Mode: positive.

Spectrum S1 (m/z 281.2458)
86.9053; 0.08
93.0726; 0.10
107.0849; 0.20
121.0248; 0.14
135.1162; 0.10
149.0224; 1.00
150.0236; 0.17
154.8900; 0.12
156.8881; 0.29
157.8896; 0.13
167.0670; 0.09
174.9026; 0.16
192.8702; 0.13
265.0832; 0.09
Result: Tentative composition C18H33O2+. A better scan would help confirm this. Some main peaks are unassigned, so the spectrum may be mixed. Eluted at 443 s.

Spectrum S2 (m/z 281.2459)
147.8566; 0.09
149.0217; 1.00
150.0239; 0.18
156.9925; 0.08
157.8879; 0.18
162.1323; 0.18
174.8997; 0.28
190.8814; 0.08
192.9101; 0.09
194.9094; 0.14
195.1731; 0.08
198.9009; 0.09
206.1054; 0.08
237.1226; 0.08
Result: Tentative composition C18H33O2+. A better scan would help confirm this. Some main peaks are unassigned, so the spectrum may be mixed. Eluted at 444 s.

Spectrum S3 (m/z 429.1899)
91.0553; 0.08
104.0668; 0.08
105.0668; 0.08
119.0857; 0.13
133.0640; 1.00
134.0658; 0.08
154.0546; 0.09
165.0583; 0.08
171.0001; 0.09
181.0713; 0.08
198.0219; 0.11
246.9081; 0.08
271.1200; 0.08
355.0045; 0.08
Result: Tentative composition C24H29O7+. Eluted at 249 s.
Peaks:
181.0713 = C6H13O6+
133.0640 = C9H9O+
119.0857 = C9H11+
91.0553 = C7H7+

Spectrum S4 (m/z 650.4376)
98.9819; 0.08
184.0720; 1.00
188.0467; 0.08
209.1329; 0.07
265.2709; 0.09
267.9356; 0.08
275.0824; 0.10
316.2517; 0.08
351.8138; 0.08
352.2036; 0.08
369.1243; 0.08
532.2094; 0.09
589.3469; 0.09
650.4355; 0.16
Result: Likely the lipid PC 25:1;O (C33H64NO9P, [M+H]+). Eluted at 450 s.
Peaks:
650.4355 = C33H65NO9P+ precursor
209.1329 = C16H17+
188.0467 = C7H11NO3P+
184.0720 = C5H15NO4P+

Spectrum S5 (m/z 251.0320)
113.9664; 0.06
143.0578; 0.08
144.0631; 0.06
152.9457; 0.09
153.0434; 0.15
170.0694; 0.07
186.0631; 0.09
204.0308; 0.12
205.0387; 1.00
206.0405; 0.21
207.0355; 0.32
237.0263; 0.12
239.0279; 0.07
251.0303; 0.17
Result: Tentative composition C10H8ClN4O2+. A better scan would help confirm this. Eluted at 146 s.

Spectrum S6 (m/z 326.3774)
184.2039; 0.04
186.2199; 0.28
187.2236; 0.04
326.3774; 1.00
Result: [M]+ of C22H48N; probably Didecyl-dimethylammonium, CCCCCCCCCC[N+](C)(C)CCCCCCCCCC or a near isomer. Eluted at 465 s.
Peaks:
326.3774 = C22H48N+ precursor
186.2199 = C12H28N+
184.2039 = C12H26N+
Chance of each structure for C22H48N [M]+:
0.75 Didecyl-dimethylammonium, CCCCCCCCCC[N+](C)(C)CCCCCCCCCC
0.25 something else

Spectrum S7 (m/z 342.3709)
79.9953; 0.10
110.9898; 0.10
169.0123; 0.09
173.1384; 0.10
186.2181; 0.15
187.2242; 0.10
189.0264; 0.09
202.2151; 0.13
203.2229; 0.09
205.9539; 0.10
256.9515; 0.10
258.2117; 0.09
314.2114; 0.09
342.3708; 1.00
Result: Tentative composition C22H48NO+. The call may need more than this one scan. Eluted at 316 s.

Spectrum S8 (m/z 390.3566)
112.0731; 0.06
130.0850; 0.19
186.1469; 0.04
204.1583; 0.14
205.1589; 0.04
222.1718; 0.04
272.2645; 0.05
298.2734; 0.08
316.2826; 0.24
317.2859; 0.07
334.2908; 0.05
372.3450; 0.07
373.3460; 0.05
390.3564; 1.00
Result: Precursor loses H2O to 372.3450. Candidate ion formulas, none certain: C22H48NO4+, score 0.84. If right, neutral C22H47NO4, [M+H]+. Under C22H48NO4+: peaks explained: 372.3450 C22H46NO3+, 316.2826 C18H38NO3+, 204.1583 C10H22NO3+, 186.1469 C10H20NO2+, 130.0850 C6H12NO2+. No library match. Eluted at 369 s.

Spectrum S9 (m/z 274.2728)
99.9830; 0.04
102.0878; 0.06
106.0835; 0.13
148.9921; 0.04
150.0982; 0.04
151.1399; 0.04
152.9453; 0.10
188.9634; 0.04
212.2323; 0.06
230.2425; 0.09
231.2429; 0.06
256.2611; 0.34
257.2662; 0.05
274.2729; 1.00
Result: Ion formula C16H36NO2+; adduct and structure open. Eluted at 249 s.

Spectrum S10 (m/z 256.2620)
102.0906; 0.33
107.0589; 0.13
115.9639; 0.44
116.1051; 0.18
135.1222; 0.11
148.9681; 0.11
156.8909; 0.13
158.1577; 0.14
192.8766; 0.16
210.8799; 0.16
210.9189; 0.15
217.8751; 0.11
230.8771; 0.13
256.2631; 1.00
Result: Tentative composition C16H34NO+. A better scan would help confirm this. Some main peaks are unassigned, so the spectrum may be mixed. Eluted at 478 s.

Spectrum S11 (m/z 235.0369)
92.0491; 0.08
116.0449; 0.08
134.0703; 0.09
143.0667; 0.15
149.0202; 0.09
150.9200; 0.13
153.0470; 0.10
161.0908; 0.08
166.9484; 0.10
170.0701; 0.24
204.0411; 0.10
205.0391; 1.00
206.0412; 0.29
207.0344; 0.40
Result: Low-mass fragments fit 92.0491 C6H6N+. Formula: undetermined. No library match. Eluted at 147 s.

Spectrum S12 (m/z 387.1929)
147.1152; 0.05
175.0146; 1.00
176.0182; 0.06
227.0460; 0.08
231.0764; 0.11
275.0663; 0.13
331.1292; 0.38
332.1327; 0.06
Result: Tentative composition C19H32O6P+. Eluted at 290 s.
Peaks:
331.1292 = C15H24O6P+ (loss of C4H8)
275.0663 = C11H16O6P+
231.0764 = C10H16O4P+
227.0460 = C10H12O4P+
175.0146 = C6H8O4P+
147.1152 = C11H15+
Chance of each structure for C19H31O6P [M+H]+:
0.18 CC(C)(C)c1ccc(OP2(=O)OCC(CO)(CO)CO2)c(C(C)(C)C)c1 (in silico)
0.82 something else

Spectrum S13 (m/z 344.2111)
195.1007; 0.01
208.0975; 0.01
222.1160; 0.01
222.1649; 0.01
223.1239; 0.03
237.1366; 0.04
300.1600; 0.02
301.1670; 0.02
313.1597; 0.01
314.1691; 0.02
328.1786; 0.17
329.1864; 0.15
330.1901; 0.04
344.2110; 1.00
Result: Likely formula C23H25N3 ([M+H]+, ion C23H26N3+). Eluted at 254 s.
Peaks:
344.2110 = C23H26N3+ precursor
328.1786 = C22H22N3+ (loss of CH4)
301.1670 = C21H21N2+ (loss of C2H5N)
237.1366 = C16H17N2+
223.1239 = C15H15N2+
Chance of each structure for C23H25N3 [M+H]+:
0.23 CN=C1C=CC(=C(c2ccc(NC)cc2)c2ccc(N(C)C)cc2)C=C1
0.17 Methyl violet 2B free base, CN(C)c1ccc(C(=C2C=CC(=N)C=C2)c2ccc(N(C)C)cc2)cc1
0.04 CC1=CC(=C(c2ccc(N(C)C)cc2)c2ccc(N)c(C)c2)C=CC1=N (in silico)
0.56 something else

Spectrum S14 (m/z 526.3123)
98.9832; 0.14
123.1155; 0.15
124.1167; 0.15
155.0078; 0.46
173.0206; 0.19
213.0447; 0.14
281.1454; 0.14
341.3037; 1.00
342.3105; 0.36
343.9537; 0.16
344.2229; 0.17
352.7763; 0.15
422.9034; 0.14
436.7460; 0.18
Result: Tentatively the lipid LPS 18:0 (C24H48NO9P, [M+H]+). Eluted at 396 s.
Peaks:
344.2229 = C21H30NO3+
341.3037 = C21H41O3+
173.0206 = C3H10O6P+
123.1155 = C9H15+
98.9832 = H4O4P+

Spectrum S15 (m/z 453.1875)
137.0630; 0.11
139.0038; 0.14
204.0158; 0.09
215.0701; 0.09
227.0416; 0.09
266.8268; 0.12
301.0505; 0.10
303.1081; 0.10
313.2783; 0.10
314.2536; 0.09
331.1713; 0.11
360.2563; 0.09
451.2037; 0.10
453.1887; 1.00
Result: Tentative composition C24H30NaO7+. A better scan would help confirm this. Eluted at 273 s.

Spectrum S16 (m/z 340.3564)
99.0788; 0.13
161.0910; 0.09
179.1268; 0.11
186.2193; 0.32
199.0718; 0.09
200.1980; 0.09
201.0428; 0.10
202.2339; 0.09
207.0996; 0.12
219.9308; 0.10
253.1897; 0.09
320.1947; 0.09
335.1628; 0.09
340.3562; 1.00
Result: Tentative composition C22H46NO+. Eluted at 337 s.

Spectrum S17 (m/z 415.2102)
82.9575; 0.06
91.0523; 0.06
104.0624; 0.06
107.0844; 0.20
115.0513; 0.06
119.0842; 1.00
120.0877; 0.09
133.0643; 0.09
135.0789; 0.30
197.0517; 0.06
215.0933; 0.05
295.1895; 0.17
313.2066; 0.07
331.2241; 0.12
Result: Likely formula C22H32O6 ([M+Na]+, ion C22H32NaO6+). Eluted at 279 s.
Peaks:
133.0643 = C9H9O+
119.0842 = C9H11+
107.0844 = C8H11+
Chance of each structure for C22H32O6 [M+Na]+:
0.43 CC(=O)OCC(=CC(=O)O)CCC1C(C=O)=CC(O)C2C(C)(C)CCCC12C
0.57 something else

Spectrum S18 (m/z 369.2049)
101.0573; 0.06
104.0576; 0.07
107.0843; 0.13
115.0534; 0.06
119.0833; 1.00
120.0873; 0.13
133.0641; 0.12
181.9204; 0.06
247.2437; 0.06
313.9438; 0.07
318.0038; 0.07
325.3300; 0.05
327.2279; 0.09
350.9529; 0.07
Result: Tentative composition C23H29O4+. Some main peaks are unassigned, so the spectrum may be mixed. Eluted at 440 s.

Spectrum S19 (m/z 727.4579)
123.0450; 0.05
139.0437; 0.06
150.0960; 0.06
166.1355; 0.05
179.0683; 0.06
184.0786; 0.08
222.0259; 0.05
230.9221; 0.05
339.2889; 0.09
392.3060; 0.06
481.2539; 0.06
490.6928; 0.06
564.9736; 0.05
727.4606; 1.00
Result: Tentative composition C37H68NaO12+. This ion alone may not settle the call. Eluted at 399 s.

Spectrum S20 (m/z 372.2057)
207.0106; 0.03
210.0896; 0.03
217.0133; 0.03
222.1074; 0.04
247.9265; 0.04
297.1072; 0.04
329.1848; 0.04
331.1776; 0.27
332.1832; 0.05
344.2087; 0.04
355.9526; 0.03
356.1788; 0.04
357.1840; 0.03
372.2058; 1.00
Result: Tentative composition C24H26N3O+. Eluted at 197 s.

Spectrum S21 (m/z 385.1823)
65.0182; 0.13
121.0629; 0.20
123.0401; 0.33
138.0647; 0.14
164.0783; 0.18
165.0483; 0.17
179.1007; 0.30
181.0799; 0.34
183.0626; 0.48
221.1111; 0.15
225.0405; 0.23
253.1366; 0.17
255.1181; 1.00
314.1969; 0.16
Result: Tentative composition C19H29O8+. Some main peaks are unassigned, so the spectrum may be mixed. Eluted at 212 s.

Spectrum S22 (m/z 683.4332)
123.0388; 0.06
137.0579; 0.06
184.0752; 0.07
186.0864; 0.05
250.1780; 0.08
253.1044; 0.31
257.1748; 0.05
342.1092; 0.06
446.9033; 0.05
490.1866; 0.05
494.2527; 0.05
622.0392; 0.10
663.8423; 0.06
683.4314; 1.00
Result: Ion formula C35H64NaO11+; adduct and structure open. This ion alone may not settle the call. Eluted at 400 s.

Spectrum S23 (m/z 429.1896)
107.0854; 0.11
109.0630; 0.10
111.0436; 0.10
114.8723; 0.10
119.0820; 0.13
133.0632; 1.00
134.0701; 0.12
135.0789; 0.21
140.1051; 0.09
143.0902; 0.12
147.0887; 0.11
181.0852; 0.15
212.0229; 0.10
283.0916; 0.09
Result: Tentative composition C24H29O7+. A better scan would help confirm this. Eluted at 252 s.
Peaks:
181.0852 = C10H13O3+
135.0789 = C9H11O+
133.0632 = C9H9O+
111.0436 = C6H7O2+
107.0854 = C8H11+

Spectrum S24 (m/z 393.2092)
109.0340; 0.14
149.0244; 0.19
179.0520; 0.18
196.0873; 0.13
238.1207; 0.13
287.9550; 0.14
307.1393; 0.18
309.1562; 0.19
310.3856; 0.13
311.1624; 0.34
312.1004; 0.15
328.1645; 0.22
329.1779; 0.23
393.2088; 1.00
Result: Tentative composition C16H34NaO9+. This ion alone may not settle the call. Some main peaks are unassigned, so the spectrum may be mixed. Eluted at 146 s.

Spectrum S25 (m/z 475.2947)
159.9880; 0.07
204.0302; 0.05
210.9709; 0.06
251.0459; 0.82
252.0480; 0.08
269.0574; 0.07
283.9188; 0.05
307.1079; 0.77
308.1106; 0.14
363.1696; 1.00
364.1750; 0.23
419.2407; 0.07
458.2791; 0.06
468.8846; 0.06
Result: [M+H]+ of C28H43O4P; best candidate, uncertain: bis(2,4-ditert-butylphenyl) hydrogen phosphate, CC(C)(C)c1ccc(OP(=O)(O)Oc2ccc(C(C)(C)C)cc2C(C)(C)C)c(C(C)(C)C)c1. A better scan would help confirm this. Eluted at 484 s.
Peaks:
363.1696 = C20H28O4P+
307.1079 = C16H20O4P+
251.0459 = C12H12O4P+
Chance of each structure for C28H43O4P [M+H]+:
0.53 bis(2,4-ditert-butylphenyl) hydrogen phosphate, CC(C)(C)c1ccc(OP(=O)(O)Oc2ccc(C(C)(C)C)cc2C(C)(C)C)c(C(C)(C)C)c1
0.47 something else

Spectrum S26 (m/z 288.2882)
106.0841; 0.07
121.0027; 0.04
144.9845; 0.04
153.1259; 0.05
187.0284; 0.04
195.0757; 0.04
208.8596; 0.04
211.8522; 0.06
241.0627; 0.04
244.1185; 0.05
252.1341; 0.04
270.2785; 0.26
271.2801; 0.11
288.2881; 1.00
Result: Tentative composition C17H38NO2+. Eluted at 276 s.

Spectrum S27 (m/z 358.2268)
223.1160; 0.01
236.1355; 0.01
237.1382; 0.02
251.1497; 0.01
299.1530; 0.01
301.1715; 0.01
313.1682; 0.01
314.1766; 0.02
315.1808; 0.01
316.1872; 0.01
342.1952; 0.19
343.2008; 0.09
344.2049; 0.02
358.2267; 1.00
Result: [M]+ of C24H28N3; best candidate, uncertain: CNc1ccc(C(=C2C=CC(=[N+](C)C)C=C2)c2ccc(N(C)C)cc2)cc1. Likely class: Benzene and substituted derivatives. Eluted at 278 s.
Peaks:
358.2267 = C24H28N3+ precursor
342.1952 = C23H24N3+ (loss of CH4)
237.1382 = C16H17N2+
Chance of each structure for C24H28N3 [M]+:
0.58 CNc1ccc(C(=C2C=CC(=[N+](C)C)C=C2)c2ccc(N(C)C)cc2)cc1
0.42 something else

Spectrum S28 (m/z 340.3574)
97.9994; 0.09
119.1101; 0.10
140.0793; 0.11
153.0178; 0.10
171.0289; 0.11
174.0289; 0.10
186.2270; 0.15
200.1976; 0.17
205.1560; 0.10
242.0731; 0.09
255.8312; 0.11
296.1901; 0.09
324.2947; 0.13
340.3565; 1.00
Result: Tentative composition C22H46NO+. The call may need more than this one scan. Eluted at 327 s.

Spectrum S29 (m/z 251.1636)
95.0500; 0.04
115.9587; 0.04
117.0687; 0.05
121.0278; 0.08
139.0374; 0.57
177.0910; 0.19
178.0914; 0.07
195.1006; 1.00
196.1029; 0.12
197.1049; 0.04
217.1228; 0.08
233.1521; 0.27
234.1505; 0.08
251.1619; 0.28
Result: [M+H]+ of C15H22O3, probably 3,5-Di-Tert-Butyl-4-Hydroxybenzoic Acid, CC(C)(C)c1cc(C(=O)O)cc(C(C)(C)C)c1O. Eluted at 305 s.
Peaks:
251.1619 = C15H23O3+ precursor
233.1521 = C15H21O2+ (loss of H2O)
217.1228 = C14H17O2+ (loss of CH6O)
195.1006 = C11H15O3+ (loss of C4H8)
177.0910 = C11H13O2+ (loss of C4H10O)
139.0374 = C7H7O3+
121.0278 = C7H5O2+
117.0687 = C9H9+
95.0500 = C6H7O+
Chance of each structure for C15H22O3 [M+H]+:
0.70 3,5-Di-Tert-Butyl-4-Hydroxybenzoic Acid, CC(C)(C)c1cc(C(=O)O)cc(C(C)(C)C)c1O
0.30 something else

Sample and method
Sample origin: Homo sapiens
MS platform: maXis
Study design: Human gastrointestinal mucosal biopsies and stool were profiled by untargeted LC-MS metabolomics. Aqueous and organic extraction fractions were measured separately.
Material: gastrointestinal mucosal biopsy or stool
Method: organic extract, maXis
Dataset: Human dataset
Tags: Human, Gastrointestinal tract
